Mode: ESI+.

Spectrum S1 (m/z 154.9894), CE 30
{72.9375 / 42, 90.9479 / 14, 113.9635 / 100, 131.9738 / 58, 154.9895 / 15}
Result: Reads as inorganic or metal-containing ion. Estimated probability 0.80. It comes off at 12.8 min.

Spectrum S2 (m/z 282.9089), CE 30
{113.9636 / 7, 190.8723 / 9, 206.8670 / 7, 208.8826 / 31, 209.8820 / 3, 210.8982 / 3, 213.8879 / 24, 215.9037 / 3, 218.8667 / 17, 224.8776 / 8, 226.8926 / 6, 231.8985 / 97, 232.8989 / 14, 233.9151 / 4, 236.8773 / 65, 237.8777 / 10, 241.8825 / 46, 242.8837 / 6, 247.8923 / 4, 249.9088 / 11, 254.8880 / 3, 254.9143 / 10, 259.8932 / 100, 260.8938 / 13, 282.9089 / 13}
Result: Reads as inorganic or metal-containing ion. Estimated probability 0.80. It comes off at 13.8 min.

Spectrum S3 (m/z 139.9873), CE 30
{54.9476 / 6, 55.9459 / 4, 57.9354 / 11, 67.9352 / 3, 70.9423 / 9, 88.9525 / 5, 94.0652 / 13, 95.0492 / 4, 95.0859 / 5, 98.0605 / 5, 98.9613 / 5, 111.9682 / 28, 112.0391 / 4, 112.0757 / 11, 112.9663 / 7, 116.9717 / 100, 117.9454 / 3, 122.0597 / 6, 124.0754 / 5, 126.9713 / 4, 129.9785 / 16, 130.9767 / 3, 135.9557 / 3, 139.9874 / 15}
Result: Reads as inorganic or metal-containing ion. A better scan would help confirm this. Estimated probability 0.78. It comes off at 14.4 min.

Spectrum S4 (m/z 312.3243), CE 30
{57.0705 / 3 (C4H9+), 60.0450 / 15 (C2H6NO+), 67.9185 / 1, 71.0860 / 3 (C5H11+), 85.1014 / 1 (C6H13+), 312.3244 / 100 (C20H42NO+ (precursor))}
Result: [M+H]+ of C20H41NO; a weak lead is N-octadecylacetamide, CCCCCCCCCCCCCCCCCCNC(C)=O or something close to it. Estimated probability 0.69. It comes off at 12.8 min.
Chance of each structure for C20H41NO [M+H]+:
  0.69 N-octadecylacetamide, CCCCCCCCCCCCCCCCCCNC(C)=O
  0.31 something else

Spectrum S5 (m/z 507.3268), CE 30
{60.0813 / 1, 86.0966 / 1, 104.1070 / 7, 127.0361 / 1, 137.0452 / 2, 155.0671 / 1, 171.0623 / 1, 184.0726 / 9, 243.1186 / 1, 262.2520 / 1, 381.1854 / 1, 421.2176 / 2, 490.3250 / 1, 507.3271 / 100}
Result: Small ions: 137.0452 C5H5N4O+, 104.1070 C5H14NO+, 86.0966 C5H12N+. It comes off at 12.7 min.

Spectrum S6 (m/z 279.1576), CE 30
{57.0705 / 6 (C4H9+), 69.0703 / 6 (C5H9+), 81.0701 / 4 (C6H9+), 83.0857 / 6 (C6H11+), 95.0857 / 5 (C7H11+), 97.1011 / 4, 149.0227 / 100 (C8H5O3+), 150.0261 / 5}
Result: C16H23O4+; most likely C16H22O4 as [M+H]+. No structure assigned. Likely class: Benzene and substituted derivatives. Estimated probability 0.98. It comes off at 13.1 min.
Chance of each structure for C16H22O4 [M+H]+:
  0.30 Dibutyl phthalate, CCCCOC(=O)c1ccccc1C(=O)OCCCC
  0.08 Diisobutyl phthalate, CC(C)COC(=O)c1ccccc1C(=O)OCC(C)C
  0.62 something else

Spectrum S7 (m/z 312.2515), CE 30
{55.0548 / 4, 58.0294 / 11 (C2H4NO+), 67.0547 / 5 (C5H7+), 70.0656 / 33 (C4H8N+), 81.0702 / 17 (C6H9+), 82.0654 / 3, 83.0858 / 5 (C6H11+), 84.0447 / 11 (C4H6NO+), 95.0855 / 4, 123.1166 / 6 (C9H15+), 140.1428 / 87 (C9H18N+), 141.1464 / 6, 162.1269 / 3, 180.1374 / 18 (C11H18NO+), 198.1480 / 100 (C11H20NO2+), 199.1513 / 9, 294.2420 / 5 (C18H32NO2+), 312.2517 / 57 (C18H34NO3+ (precursor))}
Result: Best ion formula, uncertain: C18H34NO3+. Estimated probability 0.71. It comes off at 13.2 min.

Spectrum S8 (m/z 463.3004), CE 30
{111.0414 / 1 (C4H8NaO2+), 127.0362 / 1 (C4H8NaO3+), 156.0751 / 1, 171.0620 / 1 (C6H12NaO4+), 186.0857 / 1, 199.0931 / 1 (C8H16NaO4+), 215.0878 / 1 (C8H16NaO5+), 337.1599 / 1, 377.1899 / 1, 463.3008 / 100 (C25H44NaO6+ (precursor))}
Result: C25H44NaO6+; most likely C25H44O6 as [M+Na]+. No structure assigned. Estimated probability 0.91. It comes off at 12.7 min.
Chance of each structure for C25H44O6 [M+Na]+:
  0.23 CCCCCCC(C)(C)c1ccc(OCCOCCOCCOCCOCCO)cc1
  0.03 CCC(C)(C)CC(C)(C)c1ccc(OCCOCCOCCOCCOCCO)cc1 (in silico)
  0.74 something else

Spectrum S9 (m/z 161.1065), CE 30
{111.9683 / 1, 146.0833 / 2 (C9H10N2+•), 161.1067 / 100 (C10H13N2+ (precursor))}
Result: C10H13N2+; most likely C10H12N2 as [M+H]+. No structure assigned. Estimated probability 0.84. It comes off at 13.0 min.

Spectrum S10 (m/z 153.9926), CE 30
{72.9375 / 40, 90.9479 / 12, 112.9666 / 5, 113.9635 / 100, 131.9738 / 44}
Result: Reads as inorganic or metal-containing ion. Estimated probability 0.80. It comes off at 13.6 min.

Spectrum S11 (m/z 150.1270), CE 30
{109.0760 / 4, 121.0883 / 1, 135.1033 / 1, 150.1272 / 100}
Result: Ion formula C10H16N+; adduct and structure open. It comes off at 12.9 min.

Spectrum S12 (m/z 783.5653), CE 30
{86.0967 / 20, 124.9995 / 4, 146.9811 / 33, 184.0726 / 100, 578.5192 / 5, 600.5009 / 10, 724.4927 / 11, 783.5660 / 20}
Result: Ion formula C42H82NNaO8P+; adduct and structure open. Likely class: Glycerophospholipids. What was isolated is the M+1 isotope of that ion. Estimated probability 0.93. It comes off at 13.2 min.

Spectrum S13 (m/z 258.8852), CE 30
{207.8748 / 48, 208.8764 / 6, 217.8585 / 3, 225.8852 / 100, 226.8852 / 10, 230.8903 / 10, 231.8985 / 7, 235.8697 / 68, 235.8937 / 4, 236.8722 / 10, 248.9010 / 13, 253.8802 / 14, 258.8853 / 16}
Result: Reads as iron adduct ion (Fe2C4H5NO5+). Estimated probability 0.76. It comes off at 13.8 min.

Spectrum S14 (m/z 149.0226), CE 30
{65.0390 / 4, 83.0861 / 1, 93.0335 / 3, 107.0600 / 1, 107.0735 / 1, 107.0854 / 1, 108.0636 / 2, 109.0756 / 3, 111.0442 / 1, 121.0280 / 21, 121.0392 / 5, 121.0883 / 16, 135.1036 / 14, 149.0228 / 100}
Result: Ion formula C8H5O3+; adduct and structure open. May be an in-source fragment. It comes off at 13.1 min.

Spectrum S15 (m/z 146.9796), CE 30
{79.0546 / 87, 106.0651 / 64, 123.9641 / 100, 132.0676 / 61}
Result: Reads as inorganic or metal-containing ion. A better scan would help confirm this. Estimated probability 0.78. The spectrum may be mixed. It comes off at 13.5 min.

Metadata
Species: Homo sapiens
Time: 72 h pyruvate deprivation
Treatment: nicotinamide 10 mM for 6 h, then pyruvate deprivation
Material: colorectal cancer cells
Strain: RKO
Method: positive mode, HSS T3 reversed phase
This injection: sample source: cell
Title: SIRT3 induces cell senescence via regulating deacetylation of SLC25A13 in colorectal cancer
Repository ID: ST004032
